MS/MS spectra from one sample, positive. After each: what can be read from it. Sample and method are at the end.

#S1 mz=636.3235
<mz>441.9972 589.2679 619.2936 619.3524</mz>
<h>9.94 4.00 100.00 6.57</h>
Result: Tentative formulas, best first: C35H46N3O8+ (score 0.22, explains 54%); C36H47FN3O4S+ (score 0.10, explains 60%). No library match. RT = 4.4 min

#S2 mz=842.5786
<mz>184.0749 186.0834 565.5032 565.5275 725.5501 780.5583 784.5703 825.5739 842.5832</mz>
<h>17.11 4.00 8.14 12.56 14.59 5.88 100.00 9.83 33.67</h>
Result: Best ion formula, uncertain: C50H76N5O6+. This ion alone may not settle the call. Confidence 0.52. RT = 5.8 min

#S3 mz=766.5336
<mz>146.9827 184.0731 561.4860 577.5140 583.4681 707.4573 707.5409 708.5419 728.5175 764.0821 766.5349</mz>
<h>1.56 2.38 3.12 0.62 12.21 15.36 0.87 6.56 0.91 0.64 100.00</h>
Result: Peaks explained: 728.5175 C38H76NNaO8P+, 146.9827 C2H5NaO4P+. The ion is C41H78NNaO8P+. RT = 6.0 min

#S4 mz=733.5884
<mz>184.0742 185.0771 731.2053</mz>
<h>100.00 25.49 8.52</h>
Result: Tentative formulas, best first: C40H82N2O7P+ (score 0.09, explains 86%). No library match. RT = 6.1 min

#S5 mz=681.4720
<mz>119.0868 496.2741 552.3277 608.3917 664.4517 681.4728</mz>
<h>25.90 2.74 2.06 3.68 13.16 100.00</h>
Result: Mass differences fit NH3 to 664.4517. By mass alone: 119.0868 C9H11+. No formula scored well. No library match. RT = 6.2 min

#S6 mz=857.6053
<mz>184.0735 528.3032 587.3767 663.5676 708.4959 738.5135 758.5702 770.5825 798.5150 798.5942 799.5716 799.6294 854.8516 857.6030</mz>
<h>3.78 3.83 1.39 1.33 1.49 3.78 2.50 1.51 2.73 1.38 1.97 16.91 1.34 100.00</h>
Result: Best ion formula, uncertain: C49H87NaO8P+. This ion alone may not settle the call. RT = 7.2 min

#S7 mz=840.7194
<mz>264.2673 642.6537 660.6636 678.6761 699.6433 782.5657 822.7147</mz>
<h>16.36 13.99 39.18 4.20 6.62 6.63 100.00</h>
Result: Mass differences fit H2O to 822.7147, C6H12O6 to 660.6636. No formula scored well. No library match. RT = 8.9 min

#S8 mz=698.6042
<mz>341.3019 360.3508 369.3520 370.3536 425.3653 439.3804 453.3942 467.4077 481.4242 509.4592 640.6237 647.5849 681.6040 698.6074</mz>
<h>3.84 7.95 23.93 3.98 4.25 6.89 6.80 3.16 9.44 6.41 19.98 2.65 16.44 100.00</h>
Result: Best ion formula, uncertain: C45H80NO4+. A better scan would help confirm this. Confidence 0.77. RT = 9.3 min

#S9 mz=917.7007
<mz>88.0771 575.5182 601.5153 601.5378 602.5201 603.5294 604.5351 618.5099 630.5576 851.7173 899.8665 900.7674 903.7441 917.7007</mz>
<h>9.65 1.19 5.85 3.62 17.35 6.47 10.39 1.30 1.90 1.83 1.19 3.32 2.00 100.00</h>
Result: Best ion formula, uncertain: C57H98KO6+. RT = 10.2 min

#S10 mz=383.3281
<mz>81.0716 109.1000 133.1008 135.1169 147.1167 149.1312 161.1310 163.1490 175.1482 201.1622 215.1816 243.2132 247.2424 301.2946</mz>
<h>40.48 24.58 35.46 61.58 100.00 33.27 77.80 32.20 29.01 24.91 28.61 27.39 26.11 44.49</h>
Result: By mass alone: 163.1490 C12H19+, 135.1169 C10H15+. No formula scored well. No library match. RT = 10.9 min

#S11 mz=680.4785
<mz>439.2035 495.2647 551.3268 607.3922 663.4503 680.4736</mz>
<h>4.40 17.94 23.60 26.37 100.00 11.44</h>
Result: Main product ions: 607.3922 C38H56O4P+, 551.3268 C34H48O4P+, 495.2647 C30H40O4P+. The ion is C42H67NO4P+. RT = 11.2 min

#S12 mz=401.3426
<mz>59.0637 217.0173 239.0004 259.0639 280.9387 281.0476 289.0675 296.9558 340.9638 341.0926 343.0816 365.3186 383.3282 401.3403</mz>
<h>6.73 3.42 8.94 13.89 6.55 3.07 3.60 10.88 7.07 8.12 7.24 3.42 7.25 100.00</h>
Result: Best ion formula, uncertain: C27H45O2+. RT = 14.2 min

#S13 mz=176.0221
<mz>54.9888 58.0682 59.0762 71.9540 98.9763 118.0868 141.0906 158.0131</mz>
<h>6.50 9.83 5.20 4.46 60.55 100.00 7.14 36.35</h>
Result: Mass differences fit H2O to 158.0131. No formula scored well. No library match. RT = 14.3 min

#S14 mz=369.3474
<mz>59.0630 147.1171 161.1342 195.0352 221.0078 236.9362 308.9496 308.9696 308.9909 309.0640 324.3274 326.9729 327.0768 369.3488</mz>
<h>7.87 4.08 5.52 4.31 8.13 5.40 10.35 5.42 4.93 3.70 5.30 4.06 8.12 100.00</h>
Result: Mass differences fit CH3NO to 324.3274. By mass alone: 161.1342 C12H17+, 147.1171 C11H15+. No formula scored well. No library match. RT = 16.3 min

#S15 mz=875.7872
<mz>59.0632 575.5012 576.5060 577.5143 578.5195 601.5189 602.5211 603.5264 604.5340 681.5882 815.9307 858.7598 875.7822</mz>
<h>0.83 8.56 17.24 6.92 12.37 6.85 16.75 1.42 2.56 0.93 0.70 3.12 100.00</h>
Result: Best ion formula, uncertain: C55H104NO6+. The selected precursor is its M+1 isotope peak. RT = 17.4 min

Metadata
Organism: Homo sapiens
Sample metadata: material: fasted plasma; clinical group: bipolar disorder (type I); method: positive mode QTOF
Project: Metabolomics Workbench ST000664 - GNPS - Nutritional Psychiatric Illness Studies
